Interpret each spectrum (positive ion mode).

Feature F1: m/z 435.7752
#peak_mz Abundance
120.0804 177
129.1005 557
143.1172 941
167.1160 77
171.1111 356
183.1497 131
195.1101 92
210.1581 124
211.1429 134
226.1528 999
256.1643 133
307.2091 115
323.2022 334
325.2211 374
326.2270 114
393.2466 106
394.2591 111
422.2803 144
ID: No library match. No confident formula. Small ions: 120.0804 C8H10N+. Possible markers: 120.0804 (phenylalanine immonium). tR 217 s.

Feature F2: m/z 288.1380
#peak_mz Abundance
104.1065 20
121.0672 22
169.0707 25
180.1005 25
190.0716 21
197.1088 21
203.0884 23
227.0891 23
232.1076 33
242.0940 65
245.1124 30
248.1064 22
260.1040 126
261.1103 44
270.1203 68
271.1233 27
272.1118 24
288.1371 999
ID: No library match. No confident formula. Losses from the precursor: C2H6O to 242.0940. Small ions: 104.1065 C5H14NO+. Possible markers: 104.1065 (choline). tR 238 s.

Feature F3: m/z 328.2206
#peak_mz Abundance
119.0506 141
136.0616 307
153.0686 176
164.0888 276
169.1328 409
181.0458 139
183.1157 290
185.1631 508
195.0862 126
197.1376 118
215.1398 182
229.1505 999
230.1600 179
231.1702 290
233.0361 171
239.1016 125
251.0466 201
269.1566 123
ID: Tentative composition C16H30N3O4+. This scan alone may not settle the call. tR 156 s.

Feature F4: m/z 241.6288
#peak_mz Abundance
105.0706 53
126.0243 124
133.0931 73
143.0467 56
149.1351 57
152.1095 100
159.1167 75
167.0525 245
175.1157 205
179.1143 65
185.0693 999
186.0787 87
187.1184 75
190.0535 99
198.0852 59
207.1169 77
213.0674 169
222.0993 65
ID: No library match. No confident formula. tR 246 s.

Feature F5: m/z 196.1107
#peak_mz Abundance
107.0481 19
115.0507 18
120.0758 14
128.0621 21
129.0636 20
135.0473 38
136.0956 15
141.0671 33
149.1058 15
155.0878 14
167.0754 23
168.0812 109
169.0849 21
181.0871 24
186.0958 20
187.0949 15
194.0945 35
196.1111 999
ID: C14H14N+; most likely C14H13N as [M+H]+. No structure assigned. tR 137 s.

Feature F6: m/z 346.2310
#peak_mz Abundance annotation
129.0994 137
132.1004 69 C6H14NO2+
136.0760 84 C8H10NO+
142.1191 139
143.1220 100
147.1130 62 C6H15N2O2+ (C10H17NO3 lost)
169.1347 140
183.1487 69 C10H19N2O+ (C6H13NO4 lost)
185.1716 102
187.1430 999 C9H19N2O2+ (C7H13NO3 lost)
188.1487 162
199.1813 146 C11H23N2O+ (C5H9NO4 lost)
200.1813 65
215.1362 74 C10H19N2O3+ (C6H13NO2 lost)
227.1721 63
233.1486 197 C10H21N2O4+ (C6H11NO lost)
244.1652 175 C11H22N3O3+ (C5H10O2 lost)
327.0752 148
ID: Tentative composition C16H32N3O5+. This scan alone may not settle the call. Confidence 0.83. tR 176 s.
Possible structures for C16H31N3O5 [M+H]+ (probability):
  0.29 Thr-Ile-Ile, CCC(C)C(NC(=O)C(NC(=O)C(N)C(C)O)C(C)CC)C(=O)O
  0.08 Thr-Ile-Leu, CCC(C)C(NC(=O)C(N)C(C)O)C(=O)NC(CC(C)C)C(=O)O
  0.07 Thr-Leu-Ile, CCC(C)C(NC(=O)C(CC(C)C)NC(=O)C(N)C(C)O)C(=O)O
  0.07 Thr-Leu-Leu, CC(C)CC(NC(=O)C(CC(C)C)NC(=O)C(N)C(C)O)C(=O)O
  0.49 something else

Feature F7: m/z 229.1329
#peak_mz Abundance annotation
103.0501 82
109.0828 66
112.0897 82
125.0722 92
130.0651 96 C9H8N+ (C5H9NO lost)
139.1127 68
143.0686 186
156.0824 107
157.0578 95
157.0782 171
157.0951 157
158.0970 397 C11H12N+ (C3H5NO lost)
168.0800 146 C12H10N+ (C2H7NO lost)
183.0557 79
185.1053 974 C12H13N2+ (C2H4O lost)
186.1107 277
227.1730 202
229.1306 999 C14H17N2O+ precursor
ID: C14H17N2O+; most likely C14H16N2O as [M+H]+. No structure assigned. Confidence 0.79. tR 90 s.

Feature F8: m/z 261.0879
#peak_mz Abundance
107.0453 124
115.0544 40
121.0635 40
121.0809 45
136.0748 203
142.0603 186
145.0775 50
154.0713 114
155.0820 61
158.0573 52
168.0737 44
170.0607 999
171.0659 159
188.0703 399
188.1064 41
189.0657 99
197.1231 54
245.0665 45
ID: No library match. Tentative formulas, best first: C13H13N2O4+ (75% of fragment height). tR 91 s.

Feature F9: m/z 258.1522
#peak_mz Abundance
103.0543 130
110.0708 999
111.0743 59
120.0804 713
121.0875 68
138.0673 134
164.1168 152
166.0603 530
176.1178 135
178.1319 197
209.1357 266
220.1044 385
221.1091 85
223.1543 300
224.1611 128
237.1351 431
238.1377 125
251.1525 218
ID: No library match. No confident formula. tR 217 s.

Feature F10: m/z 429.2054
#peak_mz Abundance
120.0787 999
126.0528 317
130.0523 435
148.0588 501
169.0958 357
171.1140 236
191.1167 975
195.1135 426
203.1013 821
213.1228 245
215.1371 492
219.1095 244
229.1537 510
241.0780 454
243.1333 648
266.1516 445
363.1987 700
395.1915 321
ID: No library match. No confident formula. tR 165 s.

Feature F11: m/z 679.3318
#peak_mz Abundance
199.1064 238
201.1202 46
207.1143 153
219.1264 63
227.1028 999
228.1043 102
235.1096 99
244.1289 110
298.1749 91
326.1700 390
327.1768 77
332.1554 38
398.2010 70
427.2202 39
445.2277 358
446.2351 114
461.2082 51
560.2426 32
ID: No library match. Tentative formulas, best first: C36H47N4O9+ (97% of fragment height). tR 179 s.

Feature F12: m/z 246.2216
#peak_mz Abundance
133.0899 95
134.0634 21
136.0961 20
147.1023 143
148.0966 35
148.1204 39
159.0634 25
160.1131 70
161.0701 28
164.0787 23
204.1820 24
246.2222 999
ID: C17H28N+; most likely C17H27N as [M+H]+. No structure assigned. tR 282 s.

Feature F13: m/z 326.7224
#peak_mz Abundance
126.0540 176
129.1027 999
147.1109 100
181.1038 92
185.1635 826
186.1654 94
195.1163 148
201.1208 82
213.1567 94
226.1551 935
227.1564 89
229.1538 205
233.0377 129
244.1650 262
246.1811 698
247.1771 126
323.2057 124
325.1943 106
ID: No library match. No confident formula. tR 190 s.

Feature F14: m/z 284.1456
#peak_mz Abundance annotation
103.0559 209
110.0713 206
112.0418 143
120.0797 181 C8H10N+ (C6H12O5 lost)
121.0653 280 C8H9O+ (C6H13NO4 lost)
124.0398 430 C6H6NO2+ (C8H16O3 lost)
130.0641 406 C9H8N+ (C5H14O5 lost)
137.1066 182
138.0916 202 C8H12NO+ (C6H10O4 lost)
156.0818 155
165.1382 723
166.0850 999 C9H12NO2+ (C5H10O3 lost)
167.0904 133
175.1177 224
208.1312 178 C12H18NO2+ (C2H4O3 lost)
211.1436 139
239.1459 172
284.1458 148 C14H22NO5+ precursor
ID: Tentative composition C14H22NO5+. This scan alone may not settle the call. Confidence 0.73. tR 196 s.

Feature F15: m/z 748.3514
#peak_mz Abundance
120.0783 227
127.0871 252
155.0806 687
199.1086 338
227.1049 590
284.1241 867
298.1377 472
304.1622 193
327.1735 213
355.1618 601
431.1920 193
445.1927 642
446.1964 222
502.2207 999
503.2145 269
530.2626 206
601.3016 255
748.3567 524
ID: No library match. Tentative formulas, best first: C29H50N9O14+ (100% of fragment height). Small ions: 127.0871 C6H11N2O+. tR 171 s.

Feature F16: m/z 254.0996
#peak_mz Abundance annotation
110.0545 59
119.0459 155
121.0707 58
136.0763 999 C8H10NO+ (C4H6O4 lost)
137.0795 95
137.1051 87
147.0376 68
158.1186 91
166.0542 90
182.1199 68
196.0699 59
197.1317 91
207.1557 60
208.1411 72
210.1071 207
236.0846 59
241.1150 70
252.0569 69
ID: [M+H]+ of C12H15NO5; a weak lead is N-Lactoyl-tyrosine (N-Lac-Tyr), CC(O)C(=O)NC(Cc1ccc(O)cc1)C(=O)O or something close to it. This scan alone may not settle the call. Confidence 0.52. tR 104 s.
Possible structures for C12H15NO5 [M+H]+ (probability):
  0.36 N-Lactoyl-tyrosine (N-Lac-Tyr), CC(O)C(=O)NC(Cc1ccc(O)cc1)C(=O)O
  0.64 something else

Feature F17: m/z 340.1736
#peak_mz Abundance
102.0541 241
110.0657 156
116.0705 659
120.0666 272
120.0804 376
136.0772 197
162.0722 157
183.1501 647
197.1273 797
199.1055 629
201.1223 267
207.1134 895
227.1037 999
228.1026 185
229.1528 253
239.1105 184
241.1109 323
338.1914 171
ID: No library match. No confident formula. Small ions: 120.0804 C8H10N+, 116.0705 C5H10NO2+, 102.0541 C4H8NO2+. Possible markers: 120.0804 (phenylalanine immonium). tR 180 s.

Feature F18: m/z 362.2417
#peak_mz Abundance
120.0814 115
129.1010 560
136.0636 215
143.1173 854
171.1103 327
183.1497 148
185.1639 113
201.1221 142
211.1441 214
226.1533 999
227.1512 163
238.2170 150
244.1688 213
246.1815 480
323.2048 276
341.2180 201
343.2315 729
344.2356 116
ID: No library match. No confident formula. tR 194 s.

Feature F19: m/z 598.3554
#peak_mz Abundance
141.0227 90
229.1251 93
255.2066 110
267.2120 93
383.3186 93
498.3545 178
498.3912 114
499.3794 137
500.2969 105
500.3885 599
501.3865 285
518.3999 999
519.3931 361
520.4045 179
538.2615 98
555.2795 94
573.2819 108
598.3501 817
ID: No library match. No confident formula. Losses from the precursor: SO3 to 518.3999. tR 310 s.

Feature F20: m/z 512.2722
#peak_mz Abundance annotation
114.0579 30
127.0829 319
128.0921 34
155.0804 462 C7H11N2O2+
156.0812 46
157.0994 40 C12H13+
183.1468 63
193.0960 29
209.0847 56
210.0702 35
227.1041 56
229.1533 999 C11H21N2O3+
230.1502 84
256.1323 56 C16H18NO2+
266.1083 59 C7H16N5O6+
284.1241 121 C12H18N3O5+
301.0747 67 C10H13N4O7+
512.2699 34 C23H38N5O8+ precursor
ID: C23H38N5O8+; most likely C23H37N5O8 as [M+H]+. No structure assigned. This scan alone may not settle the call. Confidence 0.84. tR 158 s.

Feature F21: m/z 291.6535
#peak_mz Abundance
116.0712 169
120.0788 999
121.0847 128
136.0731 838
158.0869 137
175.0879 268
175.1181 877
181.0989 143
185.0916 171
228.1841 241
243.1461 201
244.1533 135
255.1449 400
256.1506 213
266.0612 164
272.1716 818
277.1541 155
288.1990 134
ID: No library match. No confident formula. tR 183 s.

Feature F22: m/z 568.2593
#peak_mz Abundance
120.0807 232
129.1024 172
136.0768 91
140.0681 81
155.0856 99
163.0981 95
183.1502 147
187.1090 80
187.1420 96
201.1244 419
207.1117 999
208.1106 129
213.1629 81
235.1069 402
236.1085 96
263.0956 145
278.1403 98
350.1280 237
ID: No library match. No confident formula. Small ions: 155.0856 C12H11+, 120.0807 C8H10N+. Possible markers: 120.0807 (phenylalanine immonium). tR 180 s.

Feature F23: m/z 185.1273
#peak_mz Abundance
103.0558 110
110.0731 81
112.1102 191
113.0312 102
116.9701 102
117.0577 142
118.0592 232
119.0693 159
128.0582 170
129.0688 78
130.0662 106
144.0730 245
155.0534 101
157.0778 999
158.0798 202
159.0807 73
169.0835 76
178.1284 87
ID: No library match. No confident formula. Small ions: 112.1102 C7H14N+. tR 123 s.

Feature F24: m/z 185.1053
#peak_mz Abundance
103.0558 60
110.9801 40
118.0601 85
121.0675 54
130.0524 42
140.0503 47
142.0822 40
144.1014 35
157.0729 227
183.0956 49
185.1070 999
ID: Composition C12H13N2+; not identified further. This scan alone may not settle the call. tR 102 s.

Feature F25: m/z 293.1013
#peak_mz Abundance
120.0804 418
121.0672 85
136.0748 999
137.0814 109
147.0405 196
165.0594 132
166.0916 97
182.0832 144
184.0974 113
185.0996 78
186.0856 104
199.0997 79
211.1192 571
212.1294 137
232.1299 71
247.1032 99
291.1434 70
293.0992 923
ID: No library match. No confident formula. Small ions: 120.0804 C8H10N+. Possible markers: 120.0804 (phenylalanine immonium). tR 78 s.

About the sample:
Source given for the study: animalia
Instrument: maXis
Preparation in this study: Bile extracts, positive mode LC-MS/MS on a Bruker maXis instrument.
Material: bile
Method: positive mode LC-MS/MS, maXis
Dataset: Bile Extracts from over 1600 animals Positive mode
